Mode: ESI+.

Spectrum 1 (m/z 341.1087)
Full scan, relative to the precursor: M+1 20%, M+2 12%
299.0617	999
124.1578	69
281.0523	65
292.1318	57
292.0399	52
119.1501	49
Reads as siloxane background ion. This scan alone may not settle the call. Estimated probability 0.93. RT = 4.9 min

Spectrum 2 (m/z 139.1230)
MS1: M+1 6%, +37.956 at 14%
139.1228	999	precursor
97.0765	53	C5H9N2+ loss of C3H6
103.0281	47
132.8694	45
55.0548	39	C4H7+ loss of C4H8N2
C8H15N2+; most likely C8H14N2 as [M+H]+. No structure assigned. Estimated probability 0.77. RT = 5.0 min.
Candidates for C8H14N2 [M+H]+, with the chance of each: 0.07 1-cyclopropylbutylcyanamide, CCCC(NC#N)C1CC1; 0.04 cyclopropylmethyl(propyl)cyanamide, CCCN(C#N)CC1CC1; 0.89 other

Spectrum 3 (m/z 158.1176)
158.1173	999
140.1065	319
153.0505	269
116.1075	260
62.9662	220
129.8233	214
The ion is C8H16NO2+. The spectrum may be mixed. RT = 4.9 min

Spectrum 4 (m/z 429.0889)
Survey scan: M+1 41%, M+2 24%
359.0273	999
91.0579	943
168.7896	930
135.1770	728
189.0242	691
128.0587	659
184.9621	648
Reads as siloxane background ion. This scan alone may not settle the call. Estimated probability 0.93. RT = 4.9 min

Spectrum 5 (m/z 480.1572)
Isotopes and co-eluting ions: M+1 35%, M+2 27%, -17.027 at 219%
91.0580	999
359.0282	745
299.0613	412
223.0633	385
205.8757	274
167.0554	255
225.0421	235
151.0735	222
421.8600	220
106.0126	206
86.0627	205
Reads as siloxane background ion. Estimated probability 0.95. RT = 4.9 min

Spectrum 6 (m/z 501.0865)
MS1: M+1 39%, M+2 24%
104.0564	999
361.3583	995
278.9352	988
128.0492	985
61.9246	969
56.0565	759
Tentative composition C23H21F3KN2O3S+. Another ion of the same compound would help confirm this. Some main peaks are unassigned, so the spectrum may be mixed. RT = 4.9 min

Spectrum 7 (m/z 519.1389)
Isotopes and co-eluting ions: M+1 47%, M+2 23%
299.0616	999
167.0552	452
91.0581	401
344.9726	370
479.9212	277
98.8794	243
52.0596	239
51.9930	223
Reads as siloxane background ion. Estimated probability 0.95. RT = 4.9 min

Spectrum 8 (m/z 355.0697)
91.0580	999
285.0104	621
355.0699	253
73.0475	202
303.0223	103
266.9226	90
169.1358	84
Reads as siloxane background ion. Estimated probability 0.95. RT = 4.9 min

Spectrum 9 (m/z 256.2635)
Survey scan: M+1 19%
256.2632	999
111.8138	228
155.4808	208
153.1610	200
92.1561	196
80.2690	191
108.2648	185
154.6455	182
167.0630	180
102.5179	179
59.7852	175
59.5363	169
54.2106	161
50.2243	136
Tentative composition C16H34NO+. This scan alone may not settle the call. Some main peaks are unassigned, so the spectrum may be mixed. RT = 4.9 min

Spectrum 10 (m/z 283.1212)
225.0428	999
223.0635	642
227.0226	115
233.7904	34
Reads as siloxane background ion. Estimated probability 0.95. RT = 4.9 min

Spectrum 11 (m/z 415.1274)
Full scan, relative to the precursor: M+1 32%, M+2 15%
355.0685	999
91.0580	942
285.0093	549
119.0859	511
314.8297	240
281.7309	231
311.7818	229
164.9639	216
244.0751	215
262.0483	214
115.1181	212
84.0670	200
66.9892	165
Reads as siloxane background ion. Estimated probability 0.95. RT = 4.9 min

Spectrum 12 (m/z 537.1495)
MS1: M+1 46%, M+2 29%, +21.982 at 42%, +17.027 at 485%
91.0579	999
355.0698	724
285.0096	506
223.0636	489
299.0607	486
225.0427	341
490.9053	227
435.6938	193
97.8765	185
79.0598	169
Reads as siloxane background ion. Estimated probability 0.95. RT = 4.9 min

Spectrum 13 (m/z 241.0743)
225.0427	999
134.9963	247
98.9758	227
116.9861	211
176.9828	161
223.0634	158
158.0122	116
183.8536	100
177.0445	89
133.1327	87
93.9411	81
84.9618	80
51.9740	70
Reads as siloxane background ion. Estimated probability 0.95. The spectrum may be mixed. RT = 4.9 min

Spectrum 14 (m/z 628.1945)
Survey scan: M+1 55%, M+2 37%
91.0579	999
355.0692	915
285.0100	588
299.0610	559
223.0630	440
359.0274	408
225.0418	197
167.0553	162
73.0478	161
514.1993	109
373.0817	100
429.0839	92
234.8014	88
Reads as siloxane background ion. Estimated probability 0.95. RT = 5.0 min

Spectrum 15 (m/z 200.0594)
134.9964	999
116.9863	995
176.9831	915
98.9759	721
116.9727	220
Reads as calcium adduct ion (CaC8H13N2Na+). Estimated probability 0.68. The spectrum may be mixed. RT = 4.9 min

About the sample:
Organism or sample type: Homo sapiens
Acquired on: Thermo Scientific Q Exactive Orbitrap
Time: run-in start (before transplantation)
Clinical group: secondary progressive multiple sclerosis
Material: cerebrospinal fluid
Method: lipidomics positive mode
Treatment: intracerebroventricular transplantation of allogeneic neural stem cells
This injection: time group: START
Dataset: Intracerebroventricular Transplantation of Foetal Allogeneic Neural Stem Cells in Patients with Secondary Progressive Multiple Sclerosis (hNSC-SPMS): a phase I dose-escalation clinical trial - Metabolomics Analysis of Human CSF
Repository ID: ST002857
